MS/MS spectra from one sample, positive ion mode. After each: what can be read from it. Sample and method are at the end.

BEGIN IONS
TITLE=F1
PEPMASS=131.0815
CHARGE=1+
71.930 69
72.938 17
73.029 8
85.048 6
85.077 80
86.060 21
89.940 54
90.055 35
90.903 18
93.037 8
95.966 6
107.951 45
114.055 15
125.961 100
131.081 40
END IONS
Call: Tentative composition C5H11N2O2+. Much of the strong signal is not assigned to this ion. RT 0.2 min.

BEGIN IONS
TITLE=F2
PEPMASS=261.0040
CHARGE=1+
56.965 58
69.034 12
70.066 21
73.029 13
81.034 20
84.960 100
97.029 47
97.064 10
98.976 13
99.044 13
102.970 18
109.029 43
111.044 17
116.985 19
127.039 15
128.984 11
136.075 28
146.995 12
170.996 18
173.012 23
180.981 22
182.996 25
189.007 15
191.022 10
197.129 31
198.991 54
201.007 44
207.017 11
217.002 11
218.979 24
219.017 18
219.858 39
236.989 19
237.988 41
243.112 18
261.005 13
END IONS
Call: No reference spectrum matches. No formula scored well. RT 0.3 min.

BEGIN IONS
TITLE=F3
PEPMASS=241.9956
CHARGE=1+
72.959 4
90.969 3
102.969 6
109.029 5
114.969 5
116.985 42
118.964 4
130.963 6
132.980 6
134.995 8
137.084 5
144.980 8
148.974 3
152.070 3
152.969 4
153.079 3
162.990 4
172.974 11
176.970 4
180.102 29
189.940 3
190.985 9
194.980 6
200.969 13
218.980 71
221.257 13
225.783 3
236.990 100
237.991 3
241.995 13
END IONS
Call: Likely inorganic or metal-containing ion. RT 0.3 min.

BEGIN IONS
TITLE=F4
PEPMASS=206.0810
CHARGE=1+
51.941 6
88.022 6
108.044 5 C6H6NO+
116.053 29
122.024 31 C6H4NO2+
160.075 16 C10H10NO+
178.086 8 C10H12NO2+
188.071 100 C11H10NO2+
201.006 7
206.082 81 C11H12NO3+ (precursor)
END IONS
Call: C11H12NO3+; most likely C11H11NO3 as [M+H]+. No structure assigned. RT 0.4 min.
Possible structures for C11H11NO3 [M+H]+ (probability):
C#CCCC(=O)Nc1c(O)cccc1O (in silico) (14%)
3-[(4-hydroxyanilino)methylidene]oxolan-2-one, O=C1OCCC1=CNc1ccc(O)cc1 (5%)
none of these (81%)

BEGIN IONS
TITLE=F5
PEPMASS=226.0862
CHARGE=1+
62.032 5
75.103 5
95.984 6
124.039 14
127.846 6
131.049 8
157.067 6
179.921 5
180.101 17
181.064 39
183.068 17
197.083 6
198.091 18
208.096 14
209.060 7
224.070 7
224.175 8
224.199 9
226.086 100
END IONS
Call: The ion is C14H12NO2+. Another ion of the same compound would help confirm this. RT 2.1 min.

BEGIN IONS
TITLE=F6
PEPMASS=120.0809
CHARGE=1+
52.959 4
78.950 10
92.058 24
93.070 9 C7H9+
95.050 4
96.855 4
103.055 49 C8H7+
114.971 21
120.081 100 C8H10N+ (precursor)
END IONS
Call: The ion is C8H10N+. This scan alone may not settle the call. RT 2.3 min.

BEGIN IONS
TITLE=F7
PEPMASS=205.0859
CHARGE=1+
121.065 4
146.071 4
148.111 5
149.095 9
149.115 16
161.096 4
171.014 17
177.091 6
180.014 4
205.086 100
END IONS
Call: Tentative composition C12H13O3+. This scan alone may not settle the call. RT 3.6 min.

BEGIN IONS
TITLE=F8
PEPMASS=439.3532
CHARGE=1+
58.066 10 C3H8N+
74.061 3 C3H8NO+
81.070 3 C6H9+
149.096 2 C10H13O+
182.117 2 C10H16NO2+
200.128 13 C10H18NO3+
240.159 5 C13H22NO3+
256.227 33 C15H30NO2+
266.327 2
294.143 2
318.799 2
338.270 4 C20H36NO3+
439.353 100 C25H47N2O4+ (precursor)
END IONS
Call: Tentatively CC1(C)CC2(CC(C)(C)N1)OC1(CCCCCCCCCCC1)N(CC(O)CO)C2=O (C25H46N2O4, [M+H]+). Class: Azaspirodecane derivatives. RT 3.7 min.
Possible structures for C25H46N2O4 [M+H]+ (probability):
CC1(C)CC2(CC(C)(C)N1)OC1(CCCCCCCCCCC1)N(CC(O)CO)C2=O (62%)
none of these (38%)

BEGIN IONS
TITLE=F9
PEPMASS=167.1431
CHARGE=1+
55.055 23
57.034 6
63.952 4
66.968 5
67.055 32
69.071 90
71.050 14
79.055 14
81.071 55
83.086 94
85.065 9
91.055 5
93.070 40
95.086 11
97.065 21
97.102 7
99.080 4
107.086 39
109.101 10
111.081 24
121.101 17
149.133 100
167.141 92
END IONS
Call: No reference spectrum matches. No formula scored well. Neutral losses: H2O to 149.133, C2H6O to 121.101, C4H8 to 111.081. Fragments with one fitting formula: 149.133 C11H17+, 121.101 C9H13+, 111.081 C7H11O+, 109.101 C8H13+, 107.086 C8H11+, 97.102 C7H13+, 97.065 C6H9O+, 95.086 C7H11+, 93.070 C7H9+, 85.065 C5H9O+, 83.086 C6H11+, 81.071 C6H9+, 79.055 C6H7+, 71.050 C4H7O+. RT 4.1 min.

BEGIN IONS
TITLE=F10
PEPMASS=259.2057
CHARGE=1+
84.047 12
91.055 12 C7H7+
105.071 29 C8H9+
119.085 26 C9H11+
127.843 13
143.086 20 C11H11+
147.117 33 C11H15+
161.132 30 C12H17+
171.100 24
171.115 18
173.133 17 C13H17+
185.132 20 C14H17+
218.835 100
241.195 18 C18H25+
251.220 14
259.205 55 C18H27O+ (precursor)
END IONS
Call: Tentative composition C18H27O+. RT 4.1 min.
Possible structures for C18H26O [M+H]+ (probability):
CC12CCC3C4CCCC=C4CCC3C1CCC2=O (21%)
none of these (79%)

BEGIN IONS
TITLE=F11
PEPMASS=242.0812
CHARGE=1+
82.915 3
97.892 3
106.999 3
214.086 5 C13H12NO2+
218.933 18
218.960 6
224.071 47 C14H10NO2+
242.081 100 C14H12NO3+ (precursor)
END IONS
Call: C14H12NO3+; most likely C14H11NO3 as [M+H]+. No structure assigned. RT 4.4 min.
Possible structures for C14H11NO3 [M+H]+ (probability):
2-(2-hydroxyethyl)benzo[de]isoquinoline-1,3-dione, O=C1c2cccc3cccc(c23)C(=O)N1CCO (39%)
none of these (61%)

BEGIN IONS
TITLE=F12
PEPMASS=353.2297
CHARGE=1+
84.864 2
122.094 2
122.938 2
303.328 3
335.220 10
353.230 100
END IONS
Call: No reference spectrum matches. Ranked ion formulas (unconfirmed): C18H34NaO5+ (37% of fragment height). Neutral losses: H2O to 335.220. RT 4.5 min.

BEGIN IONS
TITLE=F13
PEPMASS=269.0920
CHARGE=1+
57.928 3
79.106 4
136.149 5
147.132 4
195.092 7 C13H11N2+
196.075 12
223.075 15
224.200 8
224.224 7
241.097 100 C14H13N2O2+
269.091 50 C15H13N2O3+ (precursor)
END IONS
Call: C15H13N2O3+; most likely C15H12N2O3 as [M+H]+. No structure assigned. This scan alone may not settle the call. RT 4.5 min.

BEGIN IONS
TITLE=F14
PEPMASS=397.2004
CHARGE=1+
88.930 3
110.892 4
119.086 100 C9H11+
133.065 5 C9H9O+
180.025 4
217.876 26
217.903 15
303.313 5
END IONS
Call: The ion is C24H29O5+. This scan alone may not settle the call. RT 5.2 min.
Possible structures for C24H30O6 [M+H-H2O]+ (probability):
Dimethyldibenzylidene sorbitol, Cc1ccc(C2OC3COC(c4ccc(C)c(C)c4)OC3C(C(O)CO)O2)cc1C (17%)
Cc1ccc(C)c(C2OC3COC(c4cc(C)ccc4C)OC3C(C(O)CO)O2)c1 (6%)
none of these (77%)

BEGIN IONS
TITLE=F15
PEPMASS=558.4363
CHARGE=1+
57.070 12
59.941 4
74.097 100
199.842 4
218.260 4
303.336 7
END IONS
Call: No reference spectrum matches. Ranked ion formulas (unconfirmed): C31H60NO7+ (61% of fragment height). If C31H60NO7+: fragments: 74.097 C4H12N+, 57.070 C4H9+. RT 6.4 min.

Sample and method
The study covers: Botrytis cinerea, Bacillus subtilis
Instrument: Q Exactive HF
Sample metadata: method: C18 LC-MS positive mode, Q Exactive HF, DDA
Data set: Botrytis-Bacillus - Interaction
Keywords: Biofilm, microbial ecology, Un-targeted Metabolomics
